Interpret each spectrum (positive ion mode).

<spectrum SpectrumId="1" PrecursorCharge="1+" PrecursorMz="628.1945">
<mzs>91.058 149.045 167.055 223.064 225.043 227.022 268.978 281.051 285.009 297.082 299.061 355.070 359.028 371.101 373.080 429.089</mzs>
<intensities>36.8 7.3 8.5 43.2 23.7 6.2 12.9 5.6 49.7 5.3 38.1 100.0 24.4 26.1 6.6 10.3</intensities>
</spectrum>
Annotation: Likely siloxane background ion. tR 688 s.

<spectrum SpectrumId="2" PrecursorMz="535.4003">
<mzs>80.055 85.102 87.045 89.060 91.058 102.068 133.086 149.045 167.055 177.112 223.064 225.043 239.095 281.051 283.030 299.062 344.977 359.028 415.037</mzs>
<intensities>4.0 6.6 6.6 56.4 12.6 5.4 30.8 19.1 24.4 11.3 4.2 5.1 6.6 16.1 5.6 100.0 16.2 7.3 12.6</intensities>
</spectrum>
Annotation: By mass alone: 149.045 C5H9O5+, 133.086 C6H13O3+, 89.060 C4H9O2+. tR 698 s.

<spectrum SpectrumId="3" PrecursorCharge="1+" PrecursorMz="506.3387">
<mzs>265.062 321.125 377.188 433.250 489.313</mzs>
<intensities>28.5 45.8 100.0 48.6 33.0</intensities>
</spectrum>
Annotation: Tentatively bis(2,4-ditert-butylphenyl) methyl phosphate, COP(=O)(Oc1ccc(C(C)(C)C)cc1C(C)(C)C)Oc1ccc(C(C)(C)C)cc1C(C)(C)C (C29H45O4P, [M+NH4]+). tR 712 s.
Chance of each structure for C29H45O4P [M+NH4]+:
bis(2,4-ditert-butylphenyl) methyl phosphate, COP(=O)(Oc1ccc(C(C)(C)C)cc1C(C)(C)C)Oc1ccc(C(C)(C)C)cc1C(C)(C)C (64%)
other (36%)
Fragment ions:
489.313 C29H46O4P+ (loss of NH3)
433.250 C25H38O4P+ (loss of C4H11N)
377.188 C21H30O4P+
321.125 C17H22O4P+
265.062 C13H14O4P+

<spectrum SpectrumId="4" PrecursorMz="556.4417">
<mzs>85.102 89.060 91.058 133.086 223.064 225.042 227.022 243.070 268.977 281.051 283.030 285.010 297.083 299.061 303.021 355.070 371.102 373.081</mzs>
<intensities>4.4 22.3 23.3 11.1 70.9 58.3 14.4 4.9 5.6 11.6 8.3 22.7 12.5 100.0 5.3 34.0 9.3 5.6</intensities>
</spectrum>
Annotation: By mass alone: 133.086 C6H13O3+, 89.060 C4H9O2+. tR 692 s.

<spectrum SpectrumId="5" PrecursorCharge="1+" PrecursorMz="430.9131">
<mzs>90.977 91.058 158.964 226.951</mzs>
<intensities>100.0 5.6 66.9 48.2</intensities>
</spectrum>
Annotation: Likely salt cluster ion: C6H6O12Na7+. tR 711 s.

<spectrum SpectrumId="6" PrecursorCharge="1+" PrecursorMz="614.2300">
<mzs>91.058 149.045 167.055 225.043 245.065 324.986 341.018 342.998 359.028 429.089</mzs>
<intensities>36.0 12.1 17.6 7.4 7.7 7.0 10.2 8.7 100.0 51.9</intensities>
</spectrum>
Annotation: Likely siloxane background ion. tR 696 s.

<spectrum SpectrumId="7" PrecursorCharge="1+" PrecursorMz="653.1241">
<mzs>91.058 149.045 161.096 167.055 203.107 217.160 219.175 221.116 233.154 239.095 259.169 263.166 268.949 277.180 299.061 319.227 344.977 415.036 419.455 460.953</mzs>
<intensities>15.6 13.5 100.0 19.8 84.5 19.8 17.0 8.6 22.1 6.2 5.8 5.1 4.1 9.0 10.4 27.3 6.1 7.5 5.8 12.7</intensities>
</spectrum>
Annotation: Likely siloxane background ion. A better scan would help confirm this. tR 694 s.

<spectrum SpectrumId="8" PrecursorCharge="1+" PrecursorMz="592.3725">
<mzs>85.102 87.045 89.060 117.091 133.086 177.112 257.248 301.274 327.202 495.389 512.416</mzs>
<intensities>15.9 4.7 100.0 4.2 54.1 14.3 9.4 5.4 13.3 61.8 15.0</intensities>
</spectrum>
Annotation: [M+NH4]+ of C26H54O11S; a weak lead is CCCCCCCCCCCCOCCOCCOCCOCCOCCOCCOCCOS(=O)(=O)O or something close to it. Likely class: Organic sulfuric acids and derivatives. tR 691 s.
Chance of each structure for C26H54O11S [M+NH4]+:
CCCCCCCCCCCCOCCOCCOCCOCCOCCOCCOCCOS(=O)(=O)O (57%)
other (43%)
Fragment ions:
495.389 C26H55O8+ (loss of H3NO3S)
327.202 C14H31O8+
301.274 C18H37O3+
257.248 C16H33O2+
177.112 C8H17O4+
133.086 C6H13O3+
117.091 C6H13O2+
89.060 C4H9O2+
87.045 C4H7O2+
85.102 C6H13+

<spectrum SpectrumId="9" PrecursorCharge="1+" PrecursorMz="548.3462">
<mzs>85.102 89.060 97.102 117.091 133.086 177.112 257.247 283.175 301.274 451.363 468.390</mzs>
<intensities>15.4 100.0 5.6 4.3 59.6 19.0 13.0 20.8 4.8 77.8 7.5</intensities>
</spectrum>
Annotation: [M+NH4]+ of C24H50O10S; a weak lead is CCCCCCCCCCCCOCCOCCOCCOCCOCCOCCOS(=O)(=O)O or something close to it. Likely class: Organic sulfuric acids and derivatives. tR 689 s.
Chance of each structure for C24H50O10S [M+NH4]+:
CCCCCCCCCCCCOCCOCCOCCOCCOCCOCCOS(=O)(=O)O (70%)
other (30%)
Fragment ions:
451.363 C24H51O7+ (loss of H3NO3S)
301.274 C18H37O3+
283.175 C12H27O7+
177.112 C8H17O4+
133.086 C6H13O3+
117.091 C6H13O2+
97.102 C7H13+
89.060 C4H9O2+
85.102 C6H13+

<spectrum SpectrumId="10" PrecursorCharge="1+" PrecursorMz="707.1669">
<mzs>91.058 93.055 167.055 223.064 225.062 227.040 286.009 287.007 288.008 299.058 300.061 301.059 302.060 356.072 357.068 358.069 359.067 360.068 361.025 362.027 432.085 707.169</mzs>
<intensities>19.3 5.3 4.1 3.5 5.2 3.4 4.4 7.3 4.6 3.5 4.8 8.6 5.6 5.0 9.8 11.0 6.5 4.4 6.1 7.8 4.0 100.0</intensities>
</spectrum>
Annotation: By mass alone: 93.055 C3H9O3+. tR 712 s.

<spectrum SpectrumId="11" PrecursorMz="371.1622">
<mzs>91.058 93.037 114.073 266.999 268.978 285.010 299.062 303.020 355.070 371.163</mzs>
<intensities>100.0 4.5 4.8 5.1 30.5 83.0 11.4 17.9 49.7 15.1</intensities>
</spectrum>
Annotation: Likely siloxane background ion. tR 687 s.

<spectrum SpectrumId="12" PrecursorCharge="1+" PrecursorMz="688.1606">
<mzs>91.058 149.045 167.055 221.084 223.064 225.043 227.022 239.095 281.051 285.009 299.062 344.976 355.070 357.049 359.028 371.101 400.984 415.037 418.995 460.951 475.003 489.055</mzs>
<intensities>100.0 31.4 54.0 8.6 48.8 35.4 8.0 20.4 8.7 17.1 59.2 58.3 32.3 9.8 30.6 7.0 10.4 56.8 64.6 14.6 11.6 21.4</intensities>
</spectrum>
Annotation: Likely siloxane background ion. tR 692 s.

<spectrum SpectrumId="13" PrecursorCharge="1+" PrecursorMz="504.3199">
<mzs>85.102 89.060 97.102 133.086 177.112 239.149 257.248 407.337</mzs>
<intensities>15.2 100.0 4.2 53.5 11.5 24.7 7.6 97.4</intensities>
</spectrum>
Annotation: [M+NH4]+ of C22H46O9S; probably C12-alkyl-5-ethoxy-sulfate, CCCCCCCCCCCCOCCOCCOCCOCCOCCOS(=O)(=O)O or a near isomer. Likely class: Organic sulfuric acids and derivatives. tR 688 s.
Chance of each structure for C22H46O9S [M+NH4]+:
C12-alkyl-5-ethoxy-sulfate, CCCCCCCCCCCCOCCOCCOCCOCCOCCOS(=O)(=O)O (74%)
other (26%)
Fragment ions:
407.337 C22H47O6+ (loss of H3NO3S)
257.248 C16H33O2+
239.149 C10H23O6+
177.112 C8H17O4+
133.086 C6H13O3+
97.102 C7H13+
89.060 C4H9O2+
85.102 C6H13+

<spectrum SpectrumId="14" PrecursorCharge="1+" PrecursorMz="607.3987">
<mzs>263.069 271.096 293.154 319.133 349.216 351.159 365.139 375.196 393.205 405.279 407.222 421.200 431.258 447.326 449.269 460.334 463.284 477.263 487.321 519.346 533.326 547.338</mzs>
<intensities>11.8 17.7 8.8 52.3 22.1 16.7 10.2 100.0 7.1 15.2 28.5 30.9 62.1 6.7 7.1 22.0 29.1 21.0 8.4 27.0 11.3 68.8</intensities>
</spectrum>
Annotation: C38H55O6+; most likely C38H54O6 as [M+H]+. No structure assigned. tR 692 s.
Fragment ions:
533.326 C34H45O5+ (loss of C4H10O)
519.346 C34H47O4+ (loss of C4H8O2)
487.321 C33H43O3+
477.263 C30H37O5+
463.284 C30H39O4+
460.334 C32H44O2+•
449.269 C29H37O4+
447.326 C31H43O2+
431.258 C29H35O3+
407.222 C26H31O4+
405.279 C28H37O2+
375.196 C25H27O3+
365.139 C22H21O5+
351.159 C22H23O4+
349.216 C24H29O2+
319.133 C21H19O3+
293.154 C20H21O2+
271.096 C16H15O4+

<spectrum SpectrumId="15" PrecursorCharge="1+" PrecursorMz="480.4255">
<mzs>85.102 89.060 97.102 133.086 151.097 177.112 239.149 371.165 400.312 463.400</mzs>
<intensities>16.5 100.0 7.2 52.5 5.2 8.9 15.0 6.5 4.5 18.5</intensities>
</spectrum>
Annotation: [M+NH4]+ of C26H54O6; a weak lead is 2-[2-[2-[2-(2-hexadecoxyethoxy)ethoxy]ethoxy]ethoxy]ethanol, CCCCCCCCCCCCCCCCOCCOCCOCCOCCOCCO or something close to it. Likely class: Organooxygen compounds. tR 709 s.
Chance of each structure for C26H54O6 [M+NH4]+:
2-[2-[2-[2-(2-hexadecoxyethoxy)ethoxy]ethoxy]ethoxy]ethanol, CCCCCCCCCCCCCCCCOCCOCCOCCOCCOCCO (69%)
other (31%)
Fragment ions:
463.400 C26H55O6+ (loss of NH3)
239.149 C10H23O6+
151.097 C6H15O4+
97.102 C7H13+
85.102 C6H13+

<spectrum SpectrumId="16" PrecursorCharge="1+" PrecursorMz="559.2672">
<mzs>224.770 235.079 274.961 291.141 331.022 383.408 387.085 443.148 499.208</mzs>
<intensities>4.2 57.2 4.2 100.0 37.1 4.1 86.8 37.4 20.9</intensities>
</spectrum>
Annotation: Ranked ion formulas (unconfirmed): C32H40NaO7+ 0.09. tR 705 s.

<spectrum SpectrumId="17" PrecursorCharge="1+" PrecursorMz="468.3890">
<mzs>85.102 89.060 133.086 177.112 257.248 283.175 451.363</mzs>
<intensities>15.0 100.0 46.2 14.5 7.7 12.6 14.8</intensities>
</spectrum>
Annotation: C24H54NO7+; most likely C24H50O7 as [M+NH4]+. No structure assigned. Likely class: Organooxygen compounds. tR 687 s.
Chance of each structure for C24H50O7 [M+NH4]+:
Hexaethylene glycol monododecyl ether, CCCCCCCCCCCCOCCOCCOCCOCCOCCOCCO (21%)
CCCCCCCCCCC(C)OCCOCCOCCOCCOCCOCCO (in silico) (5%)
other (74%)
Fragment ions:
451.363 C24H51O7+ (loss of NH3)
283.175 C12H27O7+
257.248 C16H33O2+
85.102 C6H13+

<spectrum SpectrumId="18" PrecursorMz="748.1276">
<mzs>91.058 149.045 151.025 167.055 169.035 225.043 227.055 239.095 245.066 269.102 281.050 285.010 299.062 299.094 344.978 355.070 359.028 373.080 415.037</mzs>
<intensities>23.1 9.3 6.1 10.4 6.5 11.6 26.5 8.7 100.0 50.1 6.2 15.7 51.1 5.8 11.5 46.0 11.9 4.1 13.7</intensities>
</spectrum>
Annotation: Likely siloxane background ion. tR 705 s.

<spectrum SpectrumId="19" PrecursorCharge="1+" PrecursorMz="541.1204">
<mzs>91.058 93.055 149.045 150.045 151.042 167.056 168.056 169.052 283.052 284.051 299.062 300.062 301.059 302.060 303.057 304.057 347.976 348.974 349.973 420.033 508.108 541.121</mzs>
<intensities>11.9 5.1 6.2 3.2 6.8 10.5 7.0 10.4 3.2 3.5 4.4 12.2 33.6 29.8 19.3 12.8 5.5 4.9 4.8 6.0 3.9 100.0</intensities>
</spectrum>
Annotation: By mass alone: 149.045 C5H9O5+, 93.055 C3H9O3+. tR 699 s.

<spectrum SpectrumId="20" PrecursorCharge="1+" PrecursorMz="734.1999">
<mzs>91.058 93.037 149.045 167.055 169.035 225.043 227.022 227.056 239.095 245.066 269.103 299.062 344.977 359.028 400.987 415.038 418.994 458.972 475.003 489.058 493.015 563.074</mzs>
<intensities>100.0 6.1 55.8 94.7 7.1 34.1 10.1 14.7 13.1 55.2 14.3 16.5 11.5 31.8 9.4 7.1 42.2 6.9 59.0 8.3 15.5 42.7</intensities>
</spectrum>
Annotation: Likely siloxane background ion. tR 691 s.

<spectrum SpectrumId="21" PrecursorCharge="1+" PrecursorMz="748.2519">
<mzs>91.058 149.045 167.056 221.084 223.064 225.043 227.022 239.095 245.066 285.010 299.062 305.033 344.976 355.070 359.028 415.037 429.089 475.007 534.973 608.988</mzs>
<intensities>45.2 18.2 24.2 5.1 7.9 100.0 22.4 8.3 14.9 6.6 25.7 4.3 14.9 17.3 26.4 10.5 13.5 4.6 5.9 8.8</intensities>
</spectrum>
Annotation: Likely siloxane background ion. tR 703 s.

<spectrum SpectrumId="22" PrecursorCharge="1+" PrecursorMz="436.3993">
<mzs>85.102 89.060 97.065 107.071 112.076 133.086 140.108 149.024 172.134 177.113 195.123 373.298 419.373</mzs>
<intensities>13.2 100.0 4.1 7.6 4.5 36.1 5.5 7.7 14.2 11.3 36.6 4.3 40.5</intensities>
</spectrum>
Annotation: [M+NH4]+ of C24H50O5; probably 2-[2-[2-(2-hexadecoxyethoxy)ethoxy]ethoxy]ethanol, CCCCCCCCCCCCCCCCOCCOCCOCCOCCO or a near isomer. Likely class: Organooxygen compounds. tR 710 s.
Chance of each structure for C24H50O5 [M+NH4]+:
2-[2-[2-(2-hexadecoxyethoxy)ethoxy]ethoxy]ethanol, CCCCCCCCCCCCCCCCOCCOCCOCCOCCO (72%)
other (28%)
Fragment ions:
419.373 C24H51O5+ (loss of NH3)
195.123 C8H19O5+
172.134 C9H18NO2+
107.071 C4H11O3+
97.065 C6H9O+
85.102 C6H13+

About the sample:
Source given for the study: environmental samples
Acquired on: Q Exactive
Run details: depth (m): 11; extract: solid phase extraction (PPL), methanol elution; material: seawater dissolved organic matter; method: C18 reverse phase, Q Exactive; setting: nearshore
Data set: DOM samples from Aruba 2019
